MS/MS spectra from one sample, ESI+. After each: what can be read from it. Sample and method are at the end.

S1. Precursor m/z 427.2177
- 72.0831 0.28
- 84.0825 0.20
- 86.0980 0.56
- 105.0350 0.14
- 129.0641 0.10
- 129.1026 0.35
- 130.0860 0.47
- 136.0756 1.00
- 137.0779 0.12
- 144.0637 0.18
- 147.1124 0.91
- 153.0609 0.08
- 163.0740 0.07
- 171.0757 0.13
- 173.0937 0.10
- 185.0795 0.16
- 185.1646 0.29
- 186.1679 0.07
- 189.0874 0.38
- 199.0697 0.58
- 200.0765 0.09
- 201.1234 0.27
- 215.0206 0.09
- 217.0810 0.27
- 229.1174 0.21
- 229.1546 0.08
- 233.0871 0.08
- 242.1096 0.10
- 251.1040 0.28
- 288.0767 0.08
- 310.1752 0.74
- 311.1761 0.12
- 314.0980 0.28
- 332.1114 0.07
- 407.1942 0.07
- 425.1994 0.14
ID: Best ion formula, uncertain: C19H31N4O7+. Confidence 0.58. It comes off at 2.5 min.
Peaks:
- 314.0980: C12H16N3O7+ (loss of C7H15N)
- 310.1752: C15H24N3O4+ (loss of C4H7NO3)
- 233.0871: C7H13N4O5+ (loss of C12H18O2)
- 229.1546: C11H21N2O3+ (loss of C8H10N2O4)
- 229.1174: C10H17N2O4+ (loss of C9H14N2O3)
- 217.0810: C8H13N2O5+
- 201.1234: C9H17N2O3+
- 200.0765: C5H14NO7+
- 189.0874: C7H13N2O4+
- 185.1646: C10H21N2O+
- 173.0937: C7H13N2O3+
- 171.0757: C7H11N2O3+
- 147.1124: C6H15N2O2+
- 136.0756: C8H10NO+
- 130.0860: C6H12NO2+
- 129.1026: C6H13N2O+
- 105.0350: C7H5O+
- 86.0980: C5H12N+
- 84.0825: C5H10N+

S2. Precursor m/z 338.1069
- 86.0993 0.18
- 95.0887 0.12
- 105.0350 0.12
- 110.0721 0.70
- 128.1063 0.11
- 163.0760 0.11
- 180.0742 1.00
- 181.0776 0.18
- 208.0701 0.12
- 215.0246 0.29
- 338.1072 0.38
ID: [M+Na]+ of C18H18O5; best candidate, uncertain: Diethylene glycol dibenzoate, O=C(OCCOCCOC(=O)c1ccccc1)c1ccccc1. The selected precursor is its M+1 isotope peak. Confidence 0.60. It comes off at 2.7 min.

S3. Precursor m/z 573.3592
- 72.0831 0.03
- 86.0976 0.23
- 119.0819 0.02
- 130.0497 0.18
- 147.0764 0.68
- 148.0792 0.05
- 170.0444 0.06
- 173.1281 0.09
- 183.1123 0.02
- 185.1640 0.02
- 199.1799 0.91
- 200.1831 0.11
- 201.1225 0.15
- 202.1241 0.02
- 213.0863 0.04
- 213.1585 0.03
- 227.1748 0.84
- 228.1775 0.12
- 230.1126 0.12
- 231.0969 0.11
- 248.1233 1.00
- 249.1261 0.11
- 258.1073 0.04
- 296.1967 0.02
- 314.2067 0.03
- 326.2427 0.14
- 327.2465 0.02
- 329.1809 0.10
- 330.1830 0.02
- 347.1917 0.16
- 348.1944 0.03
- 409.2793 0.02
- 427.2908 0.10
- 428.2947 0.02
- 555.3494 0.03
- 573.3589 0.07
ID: Tentatively CCC(C)C(NC(=O)C(N)CC(C)C)C(=O)NC(C(=O)NC(C(=O)NC(CCC(N)=O)C(=O)O)C(C)O)C(C)C or a related isomer (C26H48N6O8, [M+H]+). Confidence 0.52. It comes off at 2.8 min.
Peaks:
- 573.3589: C26H49N6O8+ (precursor)
- 248.1233: C9H18N3O5+
- 227.1748: C12H23N2O2+
- 201.1225: C9H17N2O3+
- 199.1799: C11H23N2O+
- 173.1281: C8H17N2O2+
- 147.0764: C5H11N2O3+
- 130.0497: C5H8NO3+
- 86.0976: C5H12N+
Possible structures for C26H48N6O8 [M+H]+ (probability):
- CCC(C)C(NC(=O)C(N)CC(C)C)C(=O)NC(C(=O)NC(C(=O)NC(CCC(N)=O)C(=O)O)C(C)O)C(C)C: 25%
- something else: 75%

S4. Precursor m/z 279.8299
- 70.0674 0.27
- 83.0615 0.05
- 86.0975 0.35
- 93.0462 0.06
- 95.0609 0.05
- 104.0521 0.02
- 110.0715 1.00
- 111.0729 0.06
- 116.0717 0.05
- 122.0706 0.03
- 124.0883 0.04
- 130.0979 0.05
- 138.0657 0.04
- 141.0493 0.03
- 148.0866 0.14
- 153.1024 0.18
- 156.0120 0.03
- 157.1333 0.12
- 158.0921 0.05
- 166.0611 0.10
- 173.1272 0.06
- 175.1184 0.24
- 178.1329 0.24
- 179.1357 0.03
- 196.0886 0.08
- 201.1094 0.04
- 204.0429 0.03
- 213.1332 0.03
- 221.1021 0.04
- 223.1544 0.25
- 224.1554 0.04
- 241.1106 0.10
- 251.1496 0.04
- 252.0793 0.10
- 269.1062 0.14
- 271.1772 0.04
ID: No confident formula. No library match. It comes off at 2.9 min.

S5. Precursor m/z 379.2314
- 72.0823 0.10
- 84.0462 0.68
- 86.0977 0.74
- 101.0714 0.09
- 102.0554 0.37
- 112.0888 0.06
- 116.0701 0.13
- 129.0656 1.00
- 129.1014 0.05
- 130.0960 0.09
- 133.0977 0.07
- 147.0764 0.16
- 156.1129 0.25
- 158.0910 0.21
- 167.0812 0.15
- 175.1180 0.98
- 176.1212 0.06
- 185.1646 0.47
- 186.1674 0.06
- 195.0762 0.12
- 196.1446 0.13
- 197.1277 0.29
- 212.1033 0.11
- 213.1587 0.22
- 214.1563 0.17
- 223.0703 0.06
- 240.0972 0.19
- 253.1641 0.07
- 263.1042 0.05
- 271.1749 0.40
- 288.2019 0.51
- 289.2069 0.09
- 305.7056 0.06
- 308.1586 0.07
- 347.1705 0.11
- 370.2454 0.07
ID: Small ions: 130.0960 C5H12N3O+, 116.0701 C5H10NO2+, 102.0554 C4H8NO2+, 101.0714 C4H9N2O+, 86.0977 C5H12N+, 84.0462 C4H6NO+, 72.0823 C4H10N+. Commonly read as 86.0977 (leucine or isoleucine immonium), 84.0462 (glutamate or glutamine fragment), though other structures fit. No confident formula. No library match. It comes off at 2.8 min.

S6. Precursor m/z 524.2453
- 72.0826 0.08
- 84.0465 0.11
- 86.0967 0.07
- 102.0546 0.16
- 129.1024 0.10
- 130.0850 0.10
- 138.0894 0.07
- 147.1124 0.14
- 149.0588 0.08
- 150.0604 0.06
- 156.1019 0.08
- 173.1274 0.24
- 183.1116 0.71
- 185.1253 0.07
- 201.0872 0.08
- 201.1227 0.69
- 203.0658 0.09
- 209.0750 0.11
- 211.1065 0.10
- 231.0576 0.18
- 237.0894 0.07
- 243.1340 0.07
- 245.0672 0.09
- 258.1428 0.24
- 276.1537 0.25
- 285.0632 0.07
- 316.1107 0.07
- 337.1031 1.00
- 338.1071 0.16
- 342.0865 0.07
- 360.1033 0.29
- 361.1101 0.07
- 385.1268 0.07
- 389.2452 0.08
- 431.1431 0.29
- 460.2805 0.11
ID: Small ions: 102.0546 C4H8NO2+, 86.0967 C5H12N+, 72.0826 C4H10N+. No confident formula. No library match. It comes off at 2.4 min.

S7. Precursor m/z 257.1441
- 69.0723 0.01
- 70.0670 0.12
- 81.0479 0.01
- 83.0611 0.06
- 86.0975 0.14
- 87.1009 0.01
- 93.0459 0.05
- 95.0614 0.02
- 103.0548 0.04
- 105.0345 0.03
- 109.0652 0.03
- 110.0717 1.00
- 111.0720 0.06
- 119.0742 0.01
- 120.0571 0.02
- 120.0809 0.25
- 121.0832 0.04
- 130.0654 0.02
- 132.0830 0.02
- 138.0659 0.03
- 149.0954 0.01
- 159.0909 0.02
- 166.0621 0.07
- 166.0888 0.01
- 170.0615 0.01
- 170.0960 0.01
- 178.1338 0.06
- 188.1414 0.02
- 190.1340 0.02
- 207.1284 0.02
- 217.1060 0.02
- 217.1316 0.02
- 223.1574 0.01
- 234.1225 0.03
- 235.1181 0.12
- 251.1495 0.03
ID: Small ions: 86.0975 C5H12N+, 83.0611 C4H7N2+, 70.0670 C4H8N+. No confident formula. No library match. It comes off at 2.9 min.

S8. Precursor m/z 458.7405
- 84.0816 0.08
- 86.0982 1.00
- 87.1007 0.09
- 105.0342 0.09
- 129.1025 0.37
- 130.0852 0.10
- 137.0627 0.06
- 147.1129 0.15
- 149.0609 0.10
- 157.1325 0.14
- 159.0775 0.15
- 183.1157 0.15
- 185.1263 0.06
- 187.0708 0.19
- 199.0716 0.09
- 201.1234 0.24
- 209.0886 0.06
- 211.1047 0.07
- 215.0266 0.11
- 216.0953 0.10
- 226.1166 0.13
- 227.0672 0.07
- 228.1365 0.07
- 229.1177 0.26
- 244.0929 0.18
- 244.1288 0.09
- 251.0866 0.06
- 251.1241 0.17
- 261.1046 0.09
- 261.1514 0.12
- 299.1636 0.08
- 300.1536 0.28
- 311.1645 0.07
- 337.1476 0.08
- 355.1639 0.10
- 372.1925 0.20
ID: Small ions: 86.0982 C5H12N+, 84.0816 C5H10N+. Commonly read as 86.0982 (leucine or isoleucine immonium), though other structures fit. No confident formula. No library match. It comes off at 2.2 min.

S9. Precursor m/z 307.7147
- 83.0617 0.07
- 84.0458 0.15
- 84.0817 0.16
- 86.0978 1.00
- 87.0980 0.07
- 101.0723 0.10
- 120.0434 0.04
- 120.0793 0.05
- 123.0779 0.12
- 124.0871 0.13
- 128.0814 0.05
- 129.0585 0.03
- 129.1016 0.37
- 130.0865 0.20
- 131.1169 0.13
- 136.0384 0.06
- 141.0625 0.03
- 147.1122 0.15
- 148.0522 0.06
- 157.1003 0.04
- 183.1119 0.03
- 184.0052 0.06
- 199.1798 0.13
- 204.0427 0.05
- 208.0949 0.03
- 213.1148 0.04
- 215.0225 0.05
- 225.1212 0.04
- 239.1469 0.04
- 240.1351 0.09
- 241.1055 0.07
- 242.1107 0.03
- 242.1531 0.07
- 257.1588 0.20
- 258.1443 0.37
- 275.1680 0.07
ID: Small ions: 101.0723 C4H9N2O+, 86.0978 C5H12N+, 84.0817 C5H10N+, 84.0458 C4H6NO+, 83.0617 C4H7N2+. Commonly read as 86.0978 (leucine or isoleucine immonium), 84.0817 (lysine or pipecolate immonium), though other structures fit. No confident formula. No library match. It comes off at 2.7 min.

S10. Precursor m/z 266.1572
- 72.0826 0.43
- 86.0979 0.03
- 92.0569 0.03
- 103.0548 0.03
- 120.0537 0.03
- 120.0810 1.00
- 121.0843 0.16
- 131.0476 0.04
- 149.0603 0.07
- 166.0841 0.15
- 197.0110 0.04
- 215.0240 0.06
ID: Ion C14H21N2O3+, likely [M+H]+ of C14H20N2O3; structure open. The selected precursor is its M+1 isotope peak. Confidence 0.73. It comes off at 2.1 min.

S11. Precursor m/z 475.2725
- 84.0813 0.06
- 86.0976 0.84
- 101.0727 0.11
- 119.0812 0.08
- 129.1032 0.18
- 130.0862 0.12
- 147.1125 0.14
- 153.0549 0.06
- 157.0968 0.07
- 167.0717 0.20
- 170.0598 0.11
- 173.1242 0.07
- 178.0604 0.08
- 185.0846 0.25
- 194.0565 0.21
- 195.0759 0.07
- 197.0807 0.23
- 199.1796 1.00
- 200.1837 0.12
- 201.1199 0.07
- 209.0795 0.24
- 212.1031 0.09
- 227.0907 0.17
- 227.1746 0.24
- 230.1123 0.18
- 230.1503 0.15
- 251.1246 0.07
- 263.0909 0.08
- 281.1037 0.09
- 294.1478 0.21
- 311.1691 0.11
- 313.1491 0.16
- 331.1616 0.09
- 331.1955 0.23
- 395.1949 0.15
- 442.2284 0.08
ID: Small ions: 101.0727 C4H9N2O+, 86.0976 C5H12N+, 84.0813 C5H10N+. Commonly read as 86.0976 (leucine or isoleucine immonium), though other structures fit. No confident formula. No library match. It comes off at 2.5 min.

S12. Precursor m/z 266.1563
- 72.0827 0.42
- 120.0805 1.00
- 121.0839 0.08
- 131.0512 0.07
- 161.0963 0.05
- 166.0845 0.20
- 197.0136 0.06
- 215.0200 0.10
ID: Ion C14H21N2O3+, likely [M+H]+ of C14H20N2O3; structure open. The selected precursor is its M+1 isotope peak. Confidence 0.75. It comes off at 2.1 min.

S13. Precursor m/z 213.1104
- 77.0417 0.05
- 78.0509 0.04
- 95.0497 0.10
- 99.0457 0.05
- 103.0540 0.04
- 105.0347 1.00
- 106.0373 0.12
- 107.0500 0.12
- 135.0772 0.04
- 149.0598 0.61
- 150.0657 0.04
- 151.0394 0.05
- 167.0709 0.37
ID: Ion C11H17O4+, likely [M+H]+ of C11H16O4; structure open. Confidence 0.85. It comes off at 2.4 min.
Peaks:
- 167.0709: C9H11O3+ (loss of C2H6O)
- 151.0394: C8H7O3+ (loss of C3H10O)
- 149.0598: C9H9O2+ (loss of C2H8O2)
- 107.0500: C7H7O+ (loss of C4H10O3)
- 105.0347: C7H5O+ (loss of C4H12O3)
- 103.0540: C8H7+ (loss of C3H10O4)
- 99.0457: C5H7O2+ (loss of C6H10O2)
- 95.0497: C6H7O+ (loss of C5H10O3)
Possible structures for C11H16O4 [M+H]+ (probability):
- 4-(3-hydroxypropyl)-2,6-dimethoxyphenol, COc1cc(CCCO)cc(OC)c1O: 11%
- 2-[2-hydroxyethoxy(phenyl)methoxy]ethanol, OCCOC(OCCO)c1ccccc1: 4%
- something else: 85%

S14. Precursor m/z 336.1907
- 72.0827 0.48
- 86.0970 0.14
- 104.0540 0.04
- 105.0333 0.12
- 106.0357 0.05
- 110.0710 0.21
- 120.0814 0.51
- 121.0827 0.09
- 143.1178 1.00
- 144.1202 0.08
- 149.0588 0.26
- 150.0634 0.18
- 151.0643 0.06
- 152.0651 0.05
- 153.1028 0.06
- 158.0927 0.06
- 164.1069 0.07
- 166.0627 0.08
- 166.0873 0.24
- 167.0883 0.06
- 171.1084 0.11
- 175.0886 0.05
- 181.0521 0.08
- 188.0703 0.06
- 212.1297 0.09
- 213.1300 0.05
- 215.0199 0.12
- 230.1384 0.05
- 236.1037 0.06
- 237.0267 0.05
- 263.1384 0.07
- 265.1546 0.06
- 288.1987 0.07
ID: Tentatively Ala-Val-Phe, CC(N)C(=O)NC(C(=O)NC(Cc1ccccc1)C(=O)O)C(C)C or a related isomer (C17H25N3O4, [M+H]+). Confidence 0.67. It comes off at 2.9 min.
Peaks:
- 265.1546: C14H21N2O3+ (loss of C3H5NO)
- 263.1384: C14H19N2O3+ (loss of C3H7NO)
- 236.1037: C11H14N3O3+ (loss of C6H12O)
- 230.1384: C11H20NO4+ (loss of C6H6N2)
- 213.1300: C15H17O+ (loss of C2H9N3O3)
- 212.1297: C11H18NO3+ (loss of C6H8N2O)
- 188.0703: C11H10NO2+ (loss of C6H16N2O2)
- 175.0886: C10H11N2O+ (loss of C7H15NO3)
- 166.0873: C9H12NO2+ (loss of C8H14N2O2)
- 164.1069: C10H14NO+ (loss of C7H12N2O3)
- 158.0927: C6H12N3O2+ (loss of C11H14O2)
- 153.1028: C8H13N2O+ (loss of C9H13NO3)
- 149.0588: C9H9O2+ (loss of C8H17N3O2)
- 143.1178: C7H15N2O+ (loss of C10H11NO3)
- 120.0814: C8H10N+
- 110.0710: C5H8N3+
- 105.0333: C7H5O+
- 86.0970: C5H12N+
- 72.0827: C4H10N+
Possible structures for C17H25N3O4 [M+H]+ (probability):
- Ala-Val-Phe, CC(N)C(=O)NC(C(=O)NC(Cc1ccccc1)C(=O)O)C(C)C: 67%
- Gly-Leu-Phe, CC(C)CC(NC(=O)CN)C(=O)NC(Cc1ccccc1)C(=O)O: 8%
- Val-Ala-Phe, CC(NC(=O)C(N)C(C)C)C(=O)NC(Cc1ccccc1)C(=O)O: 4%
- something else: 21%

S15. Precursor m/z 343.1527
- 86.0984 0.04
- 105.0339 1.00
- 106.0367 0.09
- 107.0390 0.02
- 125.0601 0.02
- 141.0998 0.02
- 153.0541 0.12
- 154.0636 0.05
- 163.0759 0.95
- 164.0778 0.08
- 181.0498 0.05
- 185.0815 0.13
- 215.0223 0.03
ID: [M+H]+ of C20H22O5; best candidate, uncertain: Di(propylene glycol) dibenzoate, CC(COCC(C)OC(=O)c1ccccc1)OC(=O)c1ccccc1. Confidence 0.59. It comes off at 2.4 min.
Peaks:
- 185.0815: C9H13O4+ (loss of C11H10O)
- 181.0498: C9H9O4+ (loss of C11H14O)
- 163.0759: C10H11O2+ (loss of C10H12O3)
- 153.0541: C8H9O3+ (loss of C12H14O2)
- 105.0339: C7H5O+
Possible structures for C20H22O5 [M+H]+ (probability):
- Di(propylene glycol) dibenzoate, CC(COCC(C)OC(=O)c1ccccc1)OC(=O)c1ccccc1: 59%
- 2-(2-benzoyloxypropoxy)propyl benzoate, CC(COC(=O)c1ccccc1)OCC(C)OC(=O)c1ccccc1: 11%
- 3-(3-benzoyloxypropoxy)propyl benzoate, O=C(OCCCOCCCOC(=O)c1ccccc1)c1ccccc1: 10%
- 2-(1-benzoyloxypropan-2-yloxy)propyl benzoate, CC(COC(=O)c1ccccc1)OC(C)COC(=O)c1ccccc1: 9%
- something else: 11%

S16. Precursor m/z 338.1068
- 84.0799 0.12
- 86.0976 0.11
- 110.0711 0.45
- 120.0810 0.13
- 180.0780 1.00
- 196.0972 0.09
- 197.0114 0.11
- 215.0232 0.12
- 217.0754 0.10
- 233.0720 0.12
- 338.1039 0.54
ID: Small ions: 86.0976 C5H12N+, 84.0799 C5H10N+. No confident formula. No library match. It comes off at 2.7 min.

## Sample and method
Species: Homo sapiens
MS platform: maXis
Preparation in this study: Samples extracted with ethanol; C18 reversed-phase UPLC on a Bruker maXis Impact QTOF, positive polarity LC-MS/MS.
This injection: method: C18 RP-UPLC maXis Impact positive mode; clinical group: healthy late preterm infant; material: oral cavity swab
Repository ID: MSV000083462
